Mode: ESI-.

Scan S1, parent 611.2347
59.0139; 460 <C2H3O2->
61.9884; 77
71.0138; 301 <C3H3O2->
85.0295; 83 <C4H5O2->
89.0245; 301 <C3H5O3->
96.9602; 153
101.0245; 185 <C4H5O3->
113.0247; 118 <C5H5O3->
119.0351; 135 <C4H7O4->
166.0272; 67
187.0400; 61 <C11H7O3->
191.0564; 88 <C7H11O6->
323.0919; 72
369.0949; 120
369.1376; 68
384.1217; 91
399.1449; 999 <C22H23O7->
400.1483; 82
Best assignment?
Tentatively COc1cc(C(OC)C2COC(c3cc(OC)c(O)c(OC)c3)C2COC2OC(CO)C(O)C(O)C2O)cc(OC)c1O or a related isomer (C29H40O14, [M-H]-). Collision energy 27.5.
Ranked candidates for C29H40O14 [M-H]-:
- COc1cc(C(OC)C2COC(c3cc(OC)c(O)c(OC)c3)C2COC2OC(CO)C(O)C(O)C2O)cc(OC)c1O: 26%
- none of these: 74%

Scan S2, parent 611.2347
59.0139; 460 <C2H3O2->
61.9884; 77
71.0138; 301 <C3H3O2->
85.0295; 83 <C4H5O2->
89.0245; 301 <C3H5O3->
96.9602; 153
101.0245; 185 <C4H5O3->
113.0247; 118 <C5H5O3->
119.0351; 135 <C4H7O4->
166.0272; 67
187.0400; 61 <C11H7O3->
191.0564; 88 <C7H11O6->
323.0919; 72
369.0949; 120
369.1376; 68
384.1217; 91
399.1449; 999 <C22H23O7->
400.1483; 82
Which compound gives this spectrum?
Tentatively COc1cc(C(OC)C2COC(c3cc(OC)c(O)c(OC)c3)C2COC2OC(CO)C(O)C(O)C2O)cc(OC)c1O or a related isomer (C29H40O14, [M-H]-). Collision energy 27.5.
Ranked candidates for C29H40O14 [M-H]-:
- COc1cc(C(OC)C2COC(c3cc(OC)c(O)c(OC)c3)C2COC2OC(CO)C(O)C(O)C2O)cc(OC)c1O: 26%
- none of these: 74%

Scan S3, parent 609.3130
59.0138; 957 <C2H3O2->
61.9883; 194
71.0139; 731 <C3H3O2->
73.0296; 124 <C3H5O2->
83.0139; 101 <C4H3O2->
85.0295; 191 <C4H5O2->
87.0087; 104 <C3H3O3->
89.0245; 551 <C3H5O3->
101.0245; 386 <C4H5O3->
113.0246; 191 <C5H5O3->
131.0352; 223 <C5H7O4->
149.0455; 230 <C5H9O5->
191.0564; 118 <C7H11O6->
208.0380; 176 <C10H8O5-•>
223.0613; 383 <C11H11O5->
417.2488; 243
549.2881; 999
550.2966; 107
What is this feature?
Composition C28H49O14-; not identified further. Collision energy 27.5.

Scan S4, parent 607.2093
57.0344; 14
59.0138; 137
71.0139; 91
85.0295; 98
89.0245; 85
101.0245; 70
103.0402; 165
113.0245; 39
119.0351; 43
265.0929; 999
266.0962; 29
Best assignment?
By mass alone: 103.0402 C4H7O3-, 101.0245 C4H5O3-, 89.0245 C3H5O3-, 85.0295 C4H5O2-, 71.0139 C3H3O2-, 59.0138 C2H3O2-. Tentative formulas, best first: C35H31N2O8- (score 0.11, explains 100%). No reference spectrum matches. Collision energy 27.5.

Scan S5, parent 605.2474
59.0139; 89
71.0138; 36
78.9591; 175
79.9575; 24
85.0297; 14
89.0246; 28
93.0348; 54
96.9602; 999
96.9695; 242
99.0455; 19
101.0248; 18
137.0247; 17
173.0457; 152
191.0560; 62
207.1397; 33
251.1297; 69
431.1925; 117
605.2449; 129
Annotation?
By mass alone: 173.0457 C7H9O5-, 93.0348 C6H5O-, 59.0139 C2H3O2-. Tentative formulas, best first: C28H47O8P2S- (score 0.09, explains 93%). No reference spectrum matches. Collision energy 27.5.

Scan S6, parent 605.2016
59.0139; 995 <C2H3O2->
71.0139; 773 <C3H3O2->
84.9512; 223
85.0296; 266 <C4H5O2->
87.0088; 124 <C3H3O3->
89.0246; 999 <C3H5O3->
96.9601; 270
101.0246; 394 <C4H5O3->
113.0246; 405 <C5H5O3->
119.0352; 353 <C4H7O4->
131.0351; 114 <C5H7O4->
143.0350; 160 <C6H7O4->
149.0460; 172 <C5H9O5->
161.0456; 137 <C6H9O5->
179.0562; 521 <C6H11O6->
191.0565; 254 <C7H11O6->
545.2577; 118
605.2045; 379 <precursor>
What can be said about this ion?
Best ion formula, uncertain: C27H38ClO13-. Collision energy 27.5.

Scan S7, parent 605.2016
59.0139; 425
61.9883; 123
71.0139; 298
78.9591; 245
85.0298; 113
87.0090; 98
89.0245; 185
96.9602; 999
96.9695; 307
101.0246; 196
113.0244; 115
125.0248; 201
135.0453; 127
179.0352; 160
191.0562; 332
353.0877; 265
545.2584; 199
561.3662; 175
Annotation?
By mass alone: 125.0248 C6H5O3-, 113.0244 C5H5O3-, 101.0246 C4H5O3-, 89.0245 C3H5O3-, 87.0090 C3H3O3-, 85.0298 C4H5O2-, 71.0139 C3H3O2-, 59.0139 C2H3O2-. No formula scored well. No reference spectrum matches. Collision energy 27.5.

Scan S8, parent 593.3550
59.0138; 651 <C2H3O2->
61.9884; 999
68.9956; 52
71.0139; 251 <C3H3O2->
73.0295; 66 <C3H5O2->
83.0139; 56 <C4H3O2->
85.0296; 131 <C4H5O2->
87.0089; 58 <C3H3O3->
89.0245; 105 <C3H5O3->
101.0245; 222 <C4H5O3->
113.0246; 97 <C5H5O3->
161.0455; 52 <C6H9O5->
173.0457; 60 <C7H9O5->
371.2782; 58
461.3124; 64 <C24H45O8->
489.3445; 195 <C26H49O8->
507.3524; 114
533.3307; 160
What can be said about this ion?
Best ion formula, uncertain: C29H53O12-. Collision energy 27.5.

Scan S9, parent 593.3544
57.0345; 22
59.0139; 426 <C2H3O2->
61.9884; 162
71.0139; 234 <C3H3O2->
73.0295; 46 <C3H5O2->
83.0139; 28
85.0296; 86 <C4H5O2->
89.0245; 149 <C3H5O3->
101.0245; 161 <C4H5O3->
113.0247; 104 <C5H5O3->
119.0353; 40 <C4H7O4->
131.0354; 22
161.0455; 56 <C6H9O5->
191.0567; 27
353.2688; 27
371.2803; 97 <C21H39O5->
533.3344; 999 <C27H49O10- (loss of C2H4O2)>
534.3380; 79
Best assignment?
Best ion formula, uncertain: C29H53O12-. Collision energy 27.5.

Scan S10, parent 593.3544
59.0139; 597 <C2H3O2->
61.9884; 107
71.0139; 265 <C3H3O2->
72.9932; 25
73.0296; 50 <C3H5O2->
83.0140; 33
85.0296; 110 <C4H5O2->
89.0246; 169 <C3H5O3->
101.0246; 161 <C4H5O3->
113.0244; 83 <C5H5O3->
119.0351; 52 <C4H7O4->
146.0375; 60
161.0456; 61 <C6H9O5->
164.0482; 29
179.0718; 67 <C10H11O3->
371.2805; 57 <C21H39O5->
533.3361; 999
534.3386; 74
What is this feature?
Best ion formula, uncertain: C29H53O12-. Collision energy 27.5.

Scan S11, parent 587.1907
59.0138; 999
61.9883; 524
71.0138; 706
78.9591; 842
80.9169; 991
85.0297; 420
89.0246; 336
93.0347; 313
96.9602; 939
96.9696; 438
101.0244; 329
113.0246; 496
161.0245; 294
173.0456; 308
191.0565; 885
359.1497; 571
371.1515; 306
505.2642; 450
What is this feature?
By mass alone: 113.0246 C5H5O3-, 101.0244 C4H5O3-, 93.0347 C6H5O-, 89.0246 C3H5O3-, 85.0297 C4H5O2-, 71.0138 C3H3O2-, 59.0138 C2H3O2-. No formula scored well. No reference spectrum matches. Collision energy 27.5.

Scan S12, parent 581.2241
59.0139; 955 <C2H3O2->
61.9884; 225
71.0140; 327 <C3H3O2->
73.0296; 106 <C3H5O2->
85.0298; 164 <C4H5O2->
89.0247; 264 <C3H5O3->
93.0348; 103 <C6H5O->
101.0245; 236 <C4H5O3->
113.0245; 108 <C5H5O3->
115.9210; 125
135.0455; 171 <C8H7O2->
173.0462; 143 <C7H9O5->
191.0564; 311 <C7H11O6->
195.0664; 999 <C10H11O4->
521.2596; 358
521.3339; 117
563.2147; 119 <C28H35O12- (loss of H2O)>
581.2244; 755 <precursor>
Which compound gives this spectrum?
Best ion formula, uncertain: C28H37O13-. Collision energy 27.5.

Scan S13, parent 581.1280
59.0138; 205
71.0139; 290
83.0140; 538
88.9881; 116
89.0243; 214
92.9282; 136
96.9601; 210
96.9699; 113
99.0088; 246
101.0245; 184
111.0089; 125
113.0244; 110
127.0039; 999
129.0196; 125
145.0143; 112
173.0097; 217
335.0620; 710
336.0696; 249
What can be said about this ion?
Tentative formulas, best first: C22H30O16P- (score 0.72, explains 91%). Top candidate: [M-H]- of C22H31O16P. Assuming C22H30O16P-: main product ions: 335.0620 C12H15O11-, 173.0097 C6H5O6-, 145.0143 C5H5O5-, 129.0196 C5H5O4-, 127.0039 C5H3O4-, 113.0244 C5H5O3-, 111.0089 C5H3O3-, 101.0245 C4H5O3-, 99.0088 C4H3O3-, 96.9699 H2O4P-, 89.0243 C3H5O3-, 88.9881 C2HO4-, 83.0140 C4H3O2-, 71.0139 C3H3O2-, 59.0138 C2H3O2-. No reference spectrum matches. Collision energy 27.5.

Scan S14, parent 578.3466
59.0139; 206 <C2H3O2->
61.9884; 36
69.9613; 12
78.9591; 221 <O3P->
152.9961; 33
168.0430; 41 <C4H11NO4P->
224.0695; 94 <C7H15NO5P->
242.0801; 24
279.2330; 999 <C18H31O2->
280.2367; 36
504.3099; 681 <C25H47NO7P- (loss of C3H6O2)>
505.3133; 46
Which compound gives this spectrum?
A weak lead: LPC 18:2, C26H50NO7P, [M+CH3COO]-. Collision energy 27.5.

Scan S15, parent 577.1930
59.0139; 315 <C2H3O2->
71.0139; 133 <C3H3O2->
78.9591; 882
85.0296; 92 <C4H5O2->
93.0347; 256 <C6H5O->
96.9697; 422
101.0245; 110 <C4H5O3->
137.0244; 61 <C7H5O3->
138.9804; 89
173.0456; 999 <C7H9O5->
191.0563; 110 <C7H11O6->
197.1182; 68 <C11H17O3->
241.0120; 245
241.1080; 81 <C12H17O5->
415.1613; 641 <C19H27O10->
495.2296; 105
495.7323; 410
496.2332; 104
Annotation?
C28H33O13-; most likely C28H34O13 as [M-H]-. No structure assigned. Collision energy 27.5.

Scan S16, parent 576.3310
59.0139; 182 <C2H3O2->
61.9883; 12
69.9861; 10
78.9591; 63 <O3P->
152.9961; 13
168.0425; 16
224.0689; 10
242.0803; 29
277.2173; 999 <C18H29O2->
278.2206; 43
502.2943; 323 <C25H45NO7P- (loss of C3H6O2)>
503.2981; 13
Best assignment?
C28H51NO9P-; most likely C26H48NO7P as [M+CH3COO]-. No structure assigned. Class: Glycerophospholipids. Collision energy 27.5.

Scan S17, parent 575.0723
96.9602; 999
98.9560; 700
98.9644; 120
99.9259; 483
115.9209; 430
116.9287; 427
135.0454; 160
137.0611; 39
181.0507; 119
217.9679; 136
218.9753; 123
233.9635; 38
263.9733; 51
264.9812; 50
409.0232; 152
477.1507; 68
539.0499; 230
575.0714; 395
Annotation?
Likely inorganic or metal-containing ion. Collision energy 27.5.

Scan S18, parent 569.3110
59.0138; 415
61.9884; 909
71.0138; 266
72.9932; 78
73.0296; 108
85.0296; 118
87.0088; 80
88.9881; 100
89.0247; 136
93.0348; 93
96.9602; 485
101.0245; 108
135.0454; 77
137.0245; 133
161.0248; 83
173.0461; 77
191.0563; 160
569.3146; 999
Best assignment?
By mass alone: 173.0461 C7H9O5-, 101.0245 C4H5O3-, 93.0348 C6H5O-, 89.0247 C3H5O3-, 87.0088 C3H3O3-, 85.0296 C4H5O2-, 73.0296 C3H5O2-, 72.9932 C2HO3-, 71.0138 C3H3O2-, 59.0138 C2H3O2-. No formula scored well. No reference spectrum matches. Collision energy 27.5.

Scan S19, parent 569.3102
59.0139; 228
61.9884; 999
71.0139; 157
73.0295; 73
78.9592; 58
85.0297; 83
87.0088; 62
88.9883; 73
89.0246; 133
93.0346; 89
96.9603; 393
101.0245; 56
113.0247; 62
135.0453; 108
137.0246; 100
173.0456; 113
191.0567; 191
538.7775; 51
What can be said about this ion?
By mass alone: 113.0247 C5H5O3-, 101.0245 C4H5O3-, 93.0346 C6H5O-, 89.0246 C3H5O3-, 87.0088 C3H3O3-, 85.0297 C4H5O2-, 73.0295 C3H5O2-, 71.0139 C3H3O2-, 59.0139 C2H3O2-. No formula scored well. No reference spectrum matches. Collision energy 27.5.

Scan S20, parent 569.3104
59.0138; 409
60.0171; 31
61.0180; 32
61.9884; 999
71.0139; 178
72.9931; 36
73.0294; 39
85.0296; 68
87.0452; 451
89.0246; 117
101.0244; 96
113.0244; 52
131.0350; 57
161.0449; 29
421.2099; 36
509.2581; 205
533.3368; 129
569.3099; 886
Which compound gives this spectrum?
By mass alone: 131.0350 C5H7O4-, 113.0244 C5H5O3-, 101.0244 C4H5O3-, 89.0246 C3H5O3-, 87.0452 C4H7O2-, 85.0296 C4H5O2-, 71.0139 C3H3O2-, 59.0138 C2H3O2-. No formula scored well. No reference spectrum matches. Collision energy 27.5.

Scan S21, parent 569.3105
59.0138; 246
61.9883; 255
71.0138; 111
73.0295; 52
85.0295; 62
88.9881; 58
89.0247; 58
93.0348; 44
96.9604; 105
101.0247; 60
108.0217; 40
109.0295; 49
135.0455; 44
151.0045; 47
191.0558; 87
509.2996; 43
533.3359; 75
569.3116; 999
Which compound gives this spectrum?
Losses from the precursor: HCl to 533.3359. By mass alone: 109.0295 C6H5O2-, 101.0247 C4H5O3-, 93.0348 C6H5O-, 89.0247 C3H5O3-, 85.0295 C4H5O2-, 73.0295 C3H5O2-, 71.0138 C3H3O2-, 59.0138 C2H3O2-. No formula scored well. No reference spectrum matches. Collision energy 27.5.

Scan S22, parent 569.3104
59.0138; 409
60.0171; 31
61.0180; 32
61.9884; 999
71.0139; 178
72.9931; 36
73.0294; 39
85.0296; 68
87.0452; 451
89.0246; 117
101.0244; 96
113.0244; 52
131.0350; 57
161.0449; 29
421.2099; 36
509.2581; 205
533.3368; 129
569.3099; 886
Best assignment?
By mass alone: 131.0350 C5H7O4-, 113.0244 C5H5O3-, 101.0244 C4H5O3-, 89.0246 C3H5O3-, 87.0452 C4H7O2-, 85.0296 C4H5O2-, 71.0139 C3H3O2-, 59.0138 C2H3O2-. No formula scored well. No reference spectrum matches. Collision energy 27.5.

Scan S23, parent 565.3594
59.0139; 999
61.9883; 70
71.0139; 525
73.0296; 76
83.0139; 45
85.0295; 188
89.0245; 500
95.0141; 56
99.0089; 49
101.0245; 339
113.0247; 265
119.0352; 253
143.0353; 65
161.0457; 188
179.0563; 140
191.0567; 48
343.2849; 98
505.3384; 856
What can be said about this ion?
Losses from the precursor: C2H4O2 to 505.3384. Tentative formulas, best first: C28H53O11- (score 0.89, explains 88%). Assuming C28H53O11-: fragment formulas: 505.3384 C26H49O9-, 191.0567 C7H11O6-, 179.0563 C6H11O6-, 161.0457 C6H9O5-, 143.0353 C6H7O4-, 119.0352 C4H7O4-, 113.0247 C5H5O3-, 101.0245 C4H5O3-, 99.0089 C4H3O3-, 95.0141 C5H3O2-, 89.0245 C3H5O3-, 85.0295 C4H5O2-, 83.0139 C4H3O2-, 73.0296 C3H5O2-, 71.0139 C3H3O2-, 59.0139 C2H3O2-. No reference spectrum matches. Collision energy 27.5.

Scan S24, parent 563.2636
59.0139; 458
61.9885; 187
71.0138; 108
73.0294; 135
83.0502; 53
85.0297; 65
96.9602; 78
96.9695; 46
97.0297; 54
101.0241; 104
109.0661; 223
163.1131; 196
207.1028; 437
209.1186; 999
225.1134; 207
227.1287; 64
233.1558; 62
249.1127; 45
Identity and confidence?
By mass alone: 163.1131 C11H15O-, 109.0661 C7H9O-, 97.0297 C5H5O2-, 85.0297 C4H5O2-, 83.0502 C5H7O-, 73.0294 C3H5O2-, 71.0138 C3H3O2-, 59.0139 C2H3O2-. No formula scored well. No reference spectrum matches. Collision energy 27.5.

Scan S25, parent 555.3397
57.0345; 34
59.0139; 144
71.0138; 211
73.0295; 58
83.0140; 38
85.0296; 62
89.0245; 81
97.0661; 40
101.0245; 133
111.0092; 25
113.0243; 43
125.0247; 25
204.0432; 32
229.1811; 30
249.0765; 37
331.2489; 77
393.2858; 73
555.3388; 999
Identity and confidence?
Tentative formulas, best first: C26H51O12- (score 0.77, explains 96%); C27H47N4O8- (score 0.23, explains 100%). Assuming C26H51O12-: fragment formulas: 393.2858 C20H41O7-, 331.2489 C18H35O5-, 249.0765 C13H13O5-, 229.1811 C13H25O3-, 125.0247 C6H5O3-, 113.0243 C5H5O3-, 111.0092 C5H3O3-, 101.0245 C4H5O3-, 97.0661 C6H9O-, 89.0245 C3H5O3-, 85.0296 C4H5O2-, 83.0140 C4H3O2-, 73.0295 C3H5O2-, 71.0138 C3H3O2-, 59.0139 C2H3O2-, 57.0345 C3H5O-. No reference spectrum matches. Collision energy 27.5.

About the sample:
Source given for the study: Ilex latifolia
MS platform: Q Exactive
Title: Reference metabolome of Ilex latifolia, several tissues, redundant spectra removed
